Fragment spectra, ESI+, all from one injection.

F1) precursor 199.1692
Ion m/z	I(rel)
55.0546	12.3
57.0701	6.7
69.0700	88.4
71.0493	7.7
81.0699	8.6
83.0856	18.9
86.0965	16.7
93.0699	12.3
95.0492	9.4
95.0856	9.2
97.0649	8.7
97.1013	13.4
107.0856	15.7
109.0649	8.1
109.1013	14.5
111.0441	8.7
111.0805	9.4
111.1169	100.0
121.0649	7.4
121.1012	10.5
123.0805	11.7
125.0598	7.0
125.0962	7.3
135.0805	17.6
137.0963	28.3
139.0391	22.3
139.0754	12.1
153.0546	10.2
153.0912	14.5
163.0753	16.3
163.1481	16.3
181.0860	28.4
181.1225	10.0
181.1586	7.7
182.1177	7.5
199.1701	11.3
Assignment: Precursor loses 2 H2O to 163.1481. Low-mass fragments fit 125.0962 C8H13O+, 111.1169 C8H15+, 111.0805 C7H11O+, 109.1013 C8H13+, 97.1013 C7H13+, 97.0649 C6H9O+, 95.0856 C7H11+, 83.0856 C6H11+, 81.0699 C6H9+, 71.0493 C4H7O+, 69.0700 C5H9+, 57.0701 C4H9+, 55.0546 C4H7+. Elutes at 7.6 min.

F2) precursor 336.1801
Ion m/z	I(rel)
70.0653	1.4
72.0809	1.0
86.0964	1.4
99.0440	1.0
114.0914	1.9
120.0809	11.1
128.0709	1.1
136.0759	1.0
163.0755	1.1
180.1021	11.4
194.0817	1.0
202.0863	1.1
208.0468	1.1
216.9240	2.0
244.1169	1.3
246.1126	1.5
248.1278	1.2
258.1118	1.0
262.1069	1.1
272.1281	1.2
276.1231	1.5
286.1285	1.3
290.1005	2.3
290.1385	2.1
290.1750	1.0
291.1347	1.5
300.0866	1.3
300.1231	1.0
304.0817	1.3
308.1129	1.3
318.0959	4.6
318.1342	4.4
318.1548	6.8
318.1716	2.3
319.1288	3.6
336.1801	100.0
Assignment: Precursor loses C2H6O to 290.1385. Low-mass fragments fit 136.0759 C8H10NO+, 128.0709 C6H10NO2+, 120.0809 C8H10N+, 114.0914 C6H12NO+, 99.0440 C5H7O2+, 86.0964 C5H12N+, 72.0809 C4H10N+, 70.0653 C4H8N+. Elutes at 7.6 min.

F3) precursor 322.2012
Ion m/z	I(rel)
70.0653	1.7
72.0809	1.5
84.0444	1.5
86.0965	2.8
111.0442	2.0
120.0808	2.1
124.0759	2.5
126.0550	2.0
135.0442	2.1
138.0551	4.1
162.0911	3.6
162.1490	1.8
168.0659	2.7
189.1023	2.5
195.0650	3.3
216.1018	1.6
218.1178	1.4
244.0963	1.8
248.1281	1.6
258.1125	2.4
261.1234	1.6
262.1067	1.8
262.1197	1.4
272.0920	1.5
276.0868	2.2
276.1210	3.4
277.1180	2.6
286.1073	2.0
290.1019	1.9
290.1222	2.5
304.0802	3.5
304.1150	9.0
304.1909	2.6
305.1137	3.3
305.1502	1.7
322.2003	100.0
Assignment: Best ion formula, uncertain: C18H28NO4+. Elutes at 7.5 min.

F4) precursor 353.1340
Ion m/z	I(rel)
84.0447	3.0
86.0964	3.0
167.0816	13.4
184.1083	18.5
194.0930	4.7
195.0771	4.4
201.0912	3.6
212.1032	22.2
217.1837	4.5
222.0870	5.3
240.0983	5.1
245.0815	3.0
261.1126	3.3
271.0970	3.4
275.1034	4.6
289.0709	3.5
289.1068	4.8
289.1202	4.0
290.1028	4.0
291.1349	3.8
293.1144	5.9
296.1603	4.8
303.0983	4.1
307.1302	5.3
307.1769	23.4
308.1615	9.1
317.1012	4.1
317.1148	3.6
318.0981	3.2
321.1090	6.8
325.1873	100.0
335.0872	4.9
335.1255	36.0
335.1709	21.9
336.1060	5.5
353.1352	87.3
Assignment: Best ion formula, uncertain: C16H21N2O7+. This scan alone may not settle the call. Elutes at 7.5 min.

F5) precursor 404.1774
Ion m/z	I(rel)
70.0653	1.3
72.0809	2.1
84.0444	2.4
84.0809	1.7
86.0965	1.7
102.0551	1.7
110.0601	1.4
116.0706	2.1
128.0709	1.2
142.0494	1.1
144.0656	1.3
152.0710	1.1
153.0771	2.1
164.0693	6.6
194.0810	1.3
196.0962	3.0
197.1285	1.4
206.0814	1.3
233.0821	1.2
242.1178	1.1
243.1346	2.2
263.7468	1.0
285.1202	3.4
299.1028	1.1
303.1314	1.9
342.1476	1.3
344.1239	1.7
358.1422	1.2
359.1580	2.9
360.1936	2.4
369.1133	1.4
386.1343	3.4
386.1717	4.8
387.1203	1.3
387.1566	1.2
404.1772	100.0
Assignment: Low-mass fragments fit 153.0771 C6H9N4O+, 152.0710 C8H10NO2+, 144.0656 C6H10NO3+, 128.0709 C6H10NO2+, 116.0706 C5H10NO2+, 110.0601 C6H8NO+, 102.0551 C4H8NO2+, 86.0965 C5H12N+, 84.0809 C5H10N+, 84.0444 C4H6NO+, 72.0809 C4H10N+, 70.0653 C4H8N+. Elutes at 7.5 min.

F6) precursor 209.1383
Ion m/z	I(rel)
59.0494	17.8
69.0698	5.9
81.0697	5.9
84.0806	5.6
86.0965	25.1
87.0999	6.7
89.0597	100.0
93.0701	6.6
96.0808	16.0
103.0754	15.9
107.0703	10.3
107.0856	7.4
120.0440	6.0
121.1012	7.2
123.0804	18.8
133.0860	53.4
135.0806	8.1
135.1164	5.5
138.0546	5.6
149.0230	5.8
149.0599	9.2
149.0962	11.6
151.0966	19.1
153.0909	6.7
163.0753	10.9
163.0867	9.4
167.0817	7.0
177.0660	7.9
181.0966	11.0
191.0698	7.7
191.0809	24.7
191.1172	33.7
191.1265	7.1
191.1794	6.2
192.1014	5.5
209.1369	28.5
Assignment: Low-mass fragments fit 151.0966 C6H15O4+, 133.0860 C6H13O3+, 120.0440 C7H6NO+, 107.0703 C4H11O3+, 103.0754 C5H11O2+, 96.0808 C6H10N+, 89.0597 C4H9O2+, 86.0965 C5H12N+, 84.0806 C5H10N+, 59.0494 C3H7O+. Elutes at 7.6 min.

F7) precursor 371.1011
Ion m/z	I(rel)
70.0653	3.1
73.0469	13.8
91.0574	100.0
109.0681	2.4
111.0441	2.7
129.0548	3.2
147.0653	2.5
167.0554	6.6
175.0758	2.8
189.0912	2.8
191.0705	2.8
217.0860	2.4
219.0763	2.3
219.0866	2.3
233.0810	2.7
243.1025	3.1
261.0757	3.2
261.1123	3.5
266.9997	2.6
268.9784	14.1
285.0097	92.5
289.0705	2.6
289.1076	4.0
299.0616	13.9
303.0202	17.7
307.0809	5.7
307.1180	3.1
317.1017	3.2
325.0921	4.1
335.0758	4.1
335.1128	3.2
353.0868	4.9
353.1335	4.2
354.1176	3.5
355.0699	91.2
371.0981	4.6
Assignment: [M+Na]+ of C15H19F3N2O2S; a weak lead is COC(=O)CCN1CCN(c2cccc(SC(F)(F)F)c2)CC1 or something close to it. Elutes at 7.5 min.
Peak assignments: m/z 91.0574 C4H11S+; m/z 355.0699 C14H15F3N2NaO2S+ (loss of CH4); m/z 371.0981 C15H19F3N2NaO2S+ precursor

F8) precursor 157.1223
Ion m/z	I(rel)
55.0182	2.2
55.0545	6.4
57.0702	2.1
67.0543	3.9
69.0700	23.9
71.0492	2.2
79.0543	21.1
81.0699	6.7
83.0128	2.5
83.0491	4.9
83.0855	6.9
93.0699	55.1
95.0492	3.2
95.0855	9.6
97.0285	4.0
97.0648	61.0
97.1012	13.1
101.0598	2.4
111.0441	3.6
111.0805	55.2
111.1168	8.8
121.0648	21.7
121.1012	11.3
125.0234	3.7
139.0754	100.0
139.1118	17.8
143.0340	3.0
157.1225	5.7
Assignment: Ion C9H17O2+, likely [M+H]+ of C9H16O2; structure open. Elutes at 7.6 min.
Peak assignments: m/z 55.0545 C4H7+; m/z 69.0700 C5H9+ (loss of C4H8O2); m/z 79.0543 C6H7+ (loss of C3H10O2); m/z 81.0699 C6H9+ (loss of C3H8O2); m/z 83.0491 C5H7O+ (loss of C4H10O); m/z 83.0855 C6H11+ (loss of C3H6O2); m/z 93.0699 C7H9+ (loss of C2H8O2); m/z 95.0855 C7H11+ (loss of C2H6O2); m/z 97.0648 C6H9O+ (loss of C3H8O); m/z 97.1012 C7H13+ (loss of C2H4O2); m/z 111.0805 C7H11O+ (loss of C2H6O); m/z 111.1168 C8H15+ (loss of CH2O2); m/z 121.1012 C9H13+ (loss of 2 H2O); m/z 139.1118 C9H15O+ (loss of H2O); m/z 157.1225 C9H17O2+ precursor

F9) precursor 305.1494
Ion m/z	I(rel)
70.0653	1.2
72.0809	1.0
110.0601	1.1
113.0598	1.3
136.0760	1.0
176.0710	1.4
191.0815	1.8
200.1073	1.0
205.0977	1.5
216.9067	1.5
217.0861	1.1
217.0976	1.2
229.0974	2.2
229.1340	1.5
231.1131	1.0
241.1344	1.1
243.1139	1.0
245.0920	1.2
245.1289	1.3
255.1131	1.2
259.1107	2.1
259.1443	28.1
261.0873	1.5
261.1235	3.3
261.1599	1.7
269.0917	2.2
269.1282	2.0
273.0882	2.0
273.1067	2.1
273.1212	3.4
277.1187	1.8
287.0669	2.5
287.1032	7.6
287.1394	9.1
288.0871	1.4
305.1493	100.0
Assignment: Ion C16H21N2O4+, likely [M+H]+ of C16H20N2O4; structure open. Elutes at 7.6 min.
Peak assignments: m/z 70.0653 C4H8N+; m/z 113.0598 C6H9O2+; m/z 176.0710 C10H10NO2+; m/z 191.0815 C10H11N2O2+; m/z 205.0977 C11H13N2O2+; m/z 217.0976 C12H13N2O2+ (loss of C4H8O2); m/z 229.0974 C13H13N2O2+ (loss of C3H8O2); m/z 229.1340 C14H17N2O+ (loss of C2H4O3); m/z 241.1344 C15H17N2O+ (loss of CH2O2 + H2O); m/z 245.0920 C13H13N2O3+ (loss of C3H8O); m/z 245.1289 C14H17N2O2+ (loss of C2H4O2); m/z 255.1131 C15H15N2O2+ (loss of CH6O2); m/z 259.1443 C15H19N2O2+ (loss of CH2O2); m/z 261.0873 C13H13N2O4+ (loss of C3H8); m/z 261.1235 C14H17N2O3+ (loss of C2H4O); m/z 261.1599 C15H21N2O2+ (loss of CO2); m/z 269.1282 C16H17N2O2+ (loss of 2 H2O); m/z 277.1187 C14H17N2O4+ (loss of C2H4); m/z 287.1394 C16H19N2O3+ (loss of H2O); m/z 305.1493 C16H21N2O4+ precursor

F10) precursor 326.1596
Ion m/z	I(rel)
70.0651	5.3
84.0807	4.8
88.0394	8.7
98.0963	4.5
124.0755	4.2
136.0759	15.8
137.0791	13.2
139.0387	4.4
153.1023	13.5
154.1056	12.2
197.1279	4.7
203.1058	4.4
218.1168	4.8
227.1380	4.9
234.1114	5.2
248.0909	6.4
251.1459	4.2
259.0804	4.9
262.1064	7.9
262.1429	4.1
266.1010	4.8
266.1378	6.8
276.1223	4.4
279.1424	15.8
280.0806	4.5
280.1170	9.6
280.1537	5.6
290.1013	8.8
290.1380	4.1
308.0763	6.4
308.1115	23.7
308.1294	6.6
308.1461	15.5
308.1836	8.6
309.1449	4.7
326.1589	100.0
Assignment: The ion is C16H24NO6+. This scan alone may not settle the call. Elutes at 7.6 min.

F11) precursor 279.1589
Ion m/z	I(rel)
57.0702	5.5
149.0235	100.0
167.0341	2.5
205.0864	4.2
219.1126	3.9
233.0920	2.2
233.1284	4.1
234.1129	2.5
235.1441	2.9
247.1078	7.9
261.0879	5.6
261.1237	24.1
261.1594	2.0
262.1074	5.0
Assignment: [M+H]+ of C16H22O4; a weak lead is Dibutyl phthalate, CCCCOC(=O)c1ccccc1C(=O)OCCCC or something close to it. Likely class: Benzene and substituted derivatives. Elutes at 7.6 min.
Ranked candidates for C16H22O4 [M+H]+: Dibutyl phthalate, CCCCOC(=O)c1ccccc1C(=O)OCCCC: 24%; Octyl hydrogen phthalate, CCCCCCCCOC(=O)c1ccccc1C(=O)O: 7%; Butyl isobutyl phthalate, CCCCOC(=O)c1ccccc1C(=O)OCC(C)C: 5%; Diisobutyl phthalate, CC(C)COC(=O)c1ccccc1C(=O)OCC(C)C: 4%; other: 60%
Peak assignments: m/z 57.0702 C4H9+; m/z 149.0235 C8H5O3+; m/z 205.0864 C12H13O3+ (loss of C4H10O)

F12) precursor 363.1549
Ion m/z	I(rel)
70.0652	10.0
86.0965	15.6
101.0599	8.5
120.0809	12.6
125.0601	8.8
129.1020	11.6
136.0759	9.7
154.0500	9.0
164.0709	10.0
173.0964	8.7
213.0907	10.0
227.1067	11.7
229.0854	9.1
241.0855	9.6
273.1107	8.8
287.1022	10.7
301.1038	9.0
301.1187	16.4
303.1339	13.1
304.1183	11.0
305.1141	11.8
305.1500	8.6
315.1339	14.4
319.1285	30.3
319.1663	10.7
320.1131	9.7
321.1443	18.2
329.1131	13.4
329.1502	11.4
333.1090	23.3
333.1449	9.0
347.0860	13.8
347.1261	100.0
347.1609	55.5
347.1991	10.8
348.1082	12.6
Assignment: Best ion formula, uncertain: C18H23N2O6+. This scan alone may not settle the call. Elutes at 7.5 min.
Peak assignments: m/z 70.0652 C4H8N+; m/z 86.0965 C5H12N+; m/z 101.0599 C5H9O2+; m/z 120.0809 C8H10N+; m/z 125.0601 C7H9O2+; m/z 129.1020 C6H13N2O+; m/z 136.0759 C8H10NO+; m/z 154.0500 C7H8NO3+; m/z 164.0709 C9H10NO2+; m/z 173.0964 C12H13O+; m/z 213.0907 C14H13O2+; m/z 227.1067 C15H15O2+; m/z 229.0854 C14H13O3+; m/z 241.0855 C15H13O3+; m/z 287.1022 C15H15N2O4+ (loss of C3H8O2); m/z 301.1187 C16H17N2O4+ (loss of C2H6O2); m/z 303.1339 C16H19N2O4+ (loss of C2H4O2); m/z 304.1183 C16H18NO5+ (loss of C2H5NO); m/z 305.1141 C15H17N2O5+ (loss of C3H6O); m/z 305.1500 C16H21N2O4+ (loss of C2H2O2); m/z 315.1339 C17H19N2O4+ (loss of CH4O2); m/z 319.1285 C16H19N2O5+ (loss of C2H4O); m/z 319.1663 C17H23N2O4+ (loss of CO2); m/z 320.1131 C16H18NO6+ (loss of C2H5N); m/z 321.1443 C16H21N2O5+ (loss of C2H2O); m/z 329.1131 C17H17N2O5+ (loss of CH6O); m/z 333.1090 C16H17N2O6+ (loss of C2H6); m/z 333.1449 C17H21N2O5+ (loss of CH2O)

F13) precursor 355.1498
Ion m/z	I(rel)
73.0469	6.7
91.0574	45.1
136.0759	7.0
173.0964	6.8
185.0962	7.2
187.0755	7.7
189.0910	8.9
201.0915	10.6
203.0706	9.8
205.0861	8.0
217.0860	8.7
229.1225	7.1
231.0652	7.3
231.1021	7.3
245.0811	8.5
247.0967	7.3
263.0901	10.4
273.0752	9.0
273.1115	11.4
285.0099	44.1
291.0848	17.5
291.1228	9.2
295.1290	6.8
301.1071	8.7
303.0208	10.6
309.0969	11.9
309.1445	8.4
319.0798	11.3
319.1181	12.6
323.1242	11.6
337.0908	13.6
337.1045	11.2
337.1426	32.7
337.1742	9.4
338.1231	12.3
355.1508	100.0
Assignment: The ion is C16H23N2O7+. This ion alone may not settle the call. Elutes at 7.6 min.

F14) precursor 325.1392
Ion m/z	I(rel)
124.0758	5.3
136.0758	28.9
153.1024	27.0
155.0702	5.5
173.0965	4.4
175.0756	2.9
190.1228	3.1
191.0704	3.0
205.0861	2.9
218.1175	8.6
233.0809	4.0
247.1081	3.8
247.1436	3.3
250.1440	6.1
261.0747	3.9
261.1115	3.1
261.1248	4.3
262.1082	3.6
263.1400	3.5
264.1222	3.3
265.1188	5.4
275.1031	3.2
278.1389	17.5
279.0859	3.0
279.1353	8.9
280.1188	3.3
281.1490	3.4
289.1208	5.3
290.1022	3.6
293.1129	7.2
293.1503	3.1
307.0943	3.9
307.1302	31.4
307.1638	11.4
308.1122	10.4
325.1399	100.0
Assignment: The ion is C15H21N2O6+. Elutes at 7.6 min.
Peak assignments: m/z 124.0758 C7H10NO+; m/z 136.0758 C8H10NO+; m/z 153.1024 C8H13N2O+; m/z 155.0702 C8H11O3+; m/z 173.0965 C12H13O+; m/z 175.0756 C11H11O2+; m/z 190.1228 C12H16NO+; m/z 191.0704 C11H11O3+; m/z 205.0861 C12H13O3+; m/z 218.1175 C13H16NO2+; m/z 233.0809 C13H13O4+ (loss of C2H8N2O2); m/z 247.1081 C13H15N2O3+ (loss of C2H6O3); m/z 247.1436 C14H19N2O2+ (loss of CH2O4); m/z 250.1440 C14H20NO3+ (loss of CHNO3); m/z 262.1082 C14H16NO4+ (loss of CH5NO2); m/z 263.1400 C14H19N2O3+ (loss of CH2O3); m/z 265.1188 C13H17N2O4+ (loss of C2H4O2); m/z 275.1031 C14H15N2O4+ (loss of CH6O2); m/z 279.0859 C14H15O6+ (loss of CH6N2); m/z 280.1188 C14H18NO5+ (loss of CH3NO); m/z 281.1490 C14H21N2O4+ (loss of CO2); m/z 290.1022 C15H16NO5+ (loss of H2O + NH3); m/z 293.1129 C14H17N2O5+ (loss of CH4O); m/z 308.1122 C15H18NO6+ (loss of NH3); m/z 325.1399 C15H21N2O6+ precursor

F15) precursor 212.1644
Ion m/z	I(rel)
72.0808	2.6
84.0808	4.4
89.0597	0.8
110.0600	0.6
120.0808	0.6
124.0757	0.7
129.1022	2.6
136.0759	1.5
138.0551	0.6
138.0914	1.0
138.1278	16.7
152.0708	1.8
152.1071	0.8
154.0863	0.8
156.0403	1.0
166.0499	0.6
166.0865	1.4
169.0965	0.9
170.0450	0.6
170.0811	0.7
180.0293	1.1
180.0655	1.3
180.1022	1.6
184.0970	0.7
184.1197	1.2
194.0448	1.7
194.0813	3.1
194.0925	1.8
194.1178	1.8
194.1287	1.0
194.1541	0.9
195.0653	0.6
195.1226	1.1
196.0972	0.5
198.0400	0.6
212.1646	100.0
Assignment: Ion C12H22NO2+, likely [M+H]+ of C12H21NO2; structure open. Elutes at 7.6 min.
Peak assignments: m/z 72.0808 C4H10N+; m/z 84.0808 C5H10N+; m/z 124.0757 C7H10NO+ (loss of C5H12O); m/z 138.0914 C8H12NO+ (loss of C4H10O); m/z 138.1278 C9H16N+ (loss of C3H6O2); m/z 152.1071 C9H14NO+ (loss of C3H8O); m/z 154.0863 C8H12NO2+ (loss of C4H10); m/z 194.1541 C12H20NO+ (loss of H2O); m/z 212.1646 C12H22NO2+ precursor

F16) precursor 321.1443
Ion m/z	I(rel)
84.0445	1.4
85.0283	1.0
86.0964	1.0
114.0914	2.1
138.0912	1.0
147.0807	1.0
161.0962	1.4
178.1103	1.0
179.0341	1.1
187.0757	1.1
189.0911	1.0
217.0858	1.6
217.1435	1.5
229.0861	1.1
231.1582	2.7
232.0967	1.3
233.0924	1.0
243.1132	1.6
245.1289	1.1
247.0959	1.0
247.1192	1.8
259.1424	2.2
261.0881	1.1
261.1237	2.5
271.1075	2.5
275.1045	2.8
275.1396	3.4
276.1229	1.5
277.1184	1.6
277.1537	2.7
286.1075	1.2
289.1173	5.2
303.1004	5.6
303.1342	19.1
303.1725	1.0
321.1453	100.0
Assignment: Ion C16H21N2O5+, likely [M+H]+ of C16H20N2O5; structure open. Elutes at 7.6 min.
Peak assignments: m/z 84.0445 C4H6NO+; m/z 85.0283 C4H5O2+; m/z 86.0964 C5H12N+; m/z 114.0914 C6H12NO+; m/z 138.0912 C8H12NO+; m/z 147.0807 C10H11O+; m/z 161.0962 C11H13O+; m/z 179.0341 C9H7O4+; m/z 187.0757 C12H11O2+; m/z 189.0911 C12H13O2+; m/z 217.0858 C13H13O3+; m/z 229.0861 C14H13O3+ (loss of C2H8N2O2); m/z 232.0967 C13H14NO3+ (loss of C3H7NO2); m/z 233.0924 C12H13N2O3+ (loss of C4H8O2); m/z 243.1132 C14H15N2O2+ (loss of C2H6O3); m/z 245.1289 C14H17N2O2+ (loss of C2H4O3); m/z 247.0959 C14H15O4+ (loss of C2H6N2O); m/z 261.0881 C13H13N2O4+ (loss of C3H8O); m/z 261.1237 C14H17N2O3+ (loss of C2H4O2); m/z 271.1075 C15H15N2O3+ (loss of CH6O2); m/z 275.1396 C15H19N2O3+ (loss of CH2O2); m/z 276.1229 C15H18NO4+ (loss of CH3NO); m/z 277.1184 C14H17N2O4+ (loss of C2H4O); m/z 286.1075 C16H16NO4+ (loss of H2O + NH3); m/z 303.1342 C16H19N2O4+ (loss of H2O); m/z 321.1453 C16H21N2O5+ precursor

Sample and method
Source given for the study: environmental samples
Study design: Interlaboratory comparison of LC-MS/MS analysis of marine dissolved organic matter (PPL solid-phase extracted) and algae extracts. Several labs analysed the same sample set: seawater DOM (M), algae extract (A) and algae-DOM mixtures (A5M, A15M, A45M).
Method: laboratory 24
Extract: PPL solid-phase extraction
Material: algae extract 15% in marine DOM
Dataset: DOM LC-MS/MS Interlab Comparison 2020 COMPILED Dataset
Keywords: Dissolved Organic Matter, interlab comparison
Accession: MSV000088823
